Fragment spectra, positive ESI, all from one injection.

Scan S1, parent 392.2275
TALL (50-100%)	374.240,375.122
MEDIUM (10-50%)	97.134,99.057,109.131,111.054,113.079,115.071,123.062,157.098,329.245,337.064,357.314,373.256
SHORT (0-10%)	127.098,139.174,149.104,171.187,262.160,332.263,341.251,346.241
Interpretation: Tentative composition C19H30N5O4+. This scan alone may not settle the call. Much of the strong signal is not assigned to this ion. Eluted at 3.0 min.

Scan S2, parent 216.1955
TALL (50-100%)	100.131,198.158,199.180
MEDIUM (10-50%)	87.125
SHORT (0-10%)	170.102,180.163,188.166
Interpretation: Tentative composition C12H26NO2+. Much of the strong signal is not assigned to this ion. Eluted at 3.3 min.

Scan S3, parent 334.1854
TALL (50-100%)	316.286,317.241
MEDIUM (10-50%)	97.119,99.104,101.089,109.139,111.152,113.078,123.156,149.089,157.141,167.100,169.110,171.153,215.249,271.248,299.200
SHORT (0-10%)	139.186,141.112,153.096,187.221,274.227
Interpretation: Ion formula C15H28NO7+; adduct and structure open. This scan alone may not settle the call. Much of the strong signal is not assigned to this ion. Eluted at 2.2 min.

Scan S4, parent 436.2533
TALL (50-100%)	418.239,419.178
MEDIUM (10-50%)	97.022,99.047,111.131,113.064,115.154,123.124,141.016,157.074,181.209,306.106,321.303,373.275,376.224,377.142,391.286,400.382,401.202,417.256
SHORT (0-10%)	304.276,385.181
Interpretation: Tentative composition C20H38NO9+. This scan alone may not settle the call. Eluted at 3.2 min.

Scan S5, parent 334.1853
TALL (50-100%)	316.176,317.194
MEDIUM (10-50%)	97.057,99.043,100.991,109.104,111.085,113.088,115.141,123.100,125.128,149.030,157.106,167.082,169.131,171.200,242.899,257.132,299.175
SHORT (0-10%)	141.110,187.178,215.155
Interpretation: Ion formula C15H28NO7+; adduct and structure open. This scan alone may not settle the call. Much of the strong signal is not assigned to this ion. Eluted at 3.2 min.

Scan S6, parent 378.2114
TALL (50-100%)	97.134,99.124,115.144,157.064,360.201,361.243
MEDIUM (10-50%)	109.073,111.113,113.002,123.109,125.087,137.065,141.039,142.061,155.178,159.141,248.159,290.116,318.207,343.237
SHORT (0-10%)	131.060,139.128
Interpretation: Tentative composition C17H32NO8+. This scan alone may not settle the call. Much of the strong signal is not assigned to this ion. Eluted at 3.6 min.

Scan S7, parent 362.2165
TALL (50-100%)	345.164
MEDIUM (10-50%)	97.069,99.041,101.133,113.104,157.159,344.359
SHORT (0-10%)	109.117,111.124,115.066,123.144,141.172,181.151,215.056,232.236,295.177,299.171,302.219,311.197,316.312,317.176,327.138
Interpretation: Ion formula C17H32NO7+; adduct and structure open. This scan alone may not settle the call. Much of the strong signal is not assigned to this ion. Eluted at 3.6 min.

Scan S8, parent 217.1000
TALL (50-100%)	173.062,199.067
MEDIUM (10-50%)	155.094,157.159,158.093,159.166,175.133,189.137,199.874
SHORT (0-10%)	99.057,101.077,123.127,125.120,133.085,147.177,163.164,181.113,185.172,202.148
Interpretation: Tentative composition C9H17N2O2S+. This ion alone may not settle the call. Eluted at 2.8 min.

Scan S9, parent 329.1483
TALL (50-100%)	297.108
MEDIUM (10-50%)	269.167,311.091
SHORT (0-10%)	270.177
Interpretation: Ion formula C18H21N2O4+; adduct and structure open. This scan alone may not settle the call. Eluted at 3.3 min.

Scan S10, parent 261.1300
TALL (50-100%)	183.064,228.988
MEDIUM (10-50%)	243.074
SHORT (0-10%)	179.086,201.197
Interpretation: Ion formula C10H22NaO6+; adduct and structure open. This ion alone may not settle the call. Eluted at 2.7 min.

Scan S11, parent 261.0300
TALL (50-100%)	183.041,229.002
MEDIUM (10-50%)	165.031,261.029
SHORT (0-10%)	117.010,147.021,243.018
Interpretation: Reads as metal adduct ion. Eluted at 2.3 min.

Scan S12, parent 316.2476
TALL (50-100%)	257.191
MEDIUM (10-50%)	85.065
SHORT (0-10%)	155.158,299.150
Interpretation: Tentative composition C17H34NO4+. Eluted at 3.4 min.

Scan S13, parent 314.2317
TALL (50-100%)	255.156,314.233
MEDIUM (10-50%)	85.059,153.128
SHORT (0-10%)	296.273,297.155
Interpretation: Ion formula C17H32NO4+; adduct and structure open. This scan alone may not settle the call. Much of the strong signal is not assigned to this ion. Eluted at 3.1 min.

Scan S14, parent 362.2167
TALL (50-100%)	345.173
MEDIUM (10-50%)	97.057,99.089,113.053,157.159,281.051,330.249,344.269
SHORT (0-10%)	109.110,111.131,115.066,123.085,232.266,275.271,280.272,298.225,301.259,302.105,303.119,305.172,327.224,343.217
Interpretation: Ion formula C17H32NO7+; adduct and structure open. This scan alone may not settle the call. Eluted at 2.6 min.

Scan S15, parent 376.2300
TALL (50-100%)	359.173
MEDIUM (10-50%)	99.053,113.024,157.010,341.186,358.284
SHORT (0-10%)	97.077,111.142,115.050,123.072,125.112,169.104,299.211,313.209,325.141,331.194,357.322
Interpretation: Small ions: 115.050 C4H7N2O2+, 113.024 C5H5O3+, 97.077 C5H9N2+. Eluted at 3.5 min.

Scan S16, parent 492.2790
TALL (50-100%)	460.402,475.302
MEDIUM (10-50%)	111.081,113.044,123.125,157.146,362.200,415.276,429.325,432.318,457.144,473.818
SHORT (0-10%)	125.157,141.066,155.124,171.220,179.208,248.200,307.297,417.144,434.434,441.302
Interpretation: Ion formula C23H42NO10+; adduct and structure open. This scan alone may not settle the call. Eluted at 3.2 min.

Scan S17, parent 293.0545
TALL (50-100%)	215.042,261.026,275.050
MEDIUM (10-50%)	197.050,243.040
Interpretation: Reads as inorganic or metal-containing ion. This scan alone may not settle the call. Eluted at 2.3 min.

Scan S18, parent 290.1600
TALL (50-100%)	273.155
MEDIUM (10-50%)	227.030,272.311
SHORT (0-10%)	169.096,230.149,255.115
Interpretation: Tentative composition C13H24NO6+. This scan alone may not settle the call. Eluted at 2.9 min.

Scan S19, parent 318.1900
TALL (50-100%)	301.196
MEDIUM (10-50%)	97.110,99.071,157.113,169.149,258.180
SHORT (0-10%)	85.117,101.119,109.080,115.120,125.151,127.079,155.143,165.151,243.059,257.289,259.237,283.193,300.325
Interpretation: Ion formula C15H28NO6+; adduct and structure open. This scan alone may not settle the call. Much of the strong signal is not assigned to this ion. Eluted at 3.5 min.

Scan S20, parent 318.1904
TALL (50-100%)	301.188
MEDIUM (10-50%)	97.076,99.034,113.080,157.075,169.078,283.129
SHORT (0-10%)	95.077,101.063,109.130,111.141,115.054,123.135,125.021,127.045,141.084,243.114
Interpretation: Ion formula C15H28NO6+; adduct and structure open. This scan alone may not settle the call. Eluted at 3.1 min.

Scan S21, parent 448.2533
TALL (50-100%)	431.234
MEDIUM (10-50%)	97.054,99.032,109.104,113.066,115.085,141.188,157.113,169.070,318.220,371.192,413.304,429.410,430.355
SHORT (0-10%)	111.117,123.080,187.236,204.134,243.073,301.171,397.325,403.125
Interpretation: Small ions: 123.080 C8H11O+, 111.117 C8H15+. Eluted at 3.5 min.

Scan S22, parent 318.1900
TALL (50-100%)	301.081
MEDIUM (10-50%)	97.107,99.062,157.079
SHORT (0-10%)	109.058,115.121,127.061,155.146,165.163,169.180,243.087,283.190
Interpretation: Ion formula C15H28NO6+; adduct and structure open. This scan alone may not settle the call. Much of the strong signal is not assigned to this ion. Eluted at 2.5 min.

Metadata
Organism or sample type: Homo sapiens
Acquired on: LTQ Velos ETD
Sample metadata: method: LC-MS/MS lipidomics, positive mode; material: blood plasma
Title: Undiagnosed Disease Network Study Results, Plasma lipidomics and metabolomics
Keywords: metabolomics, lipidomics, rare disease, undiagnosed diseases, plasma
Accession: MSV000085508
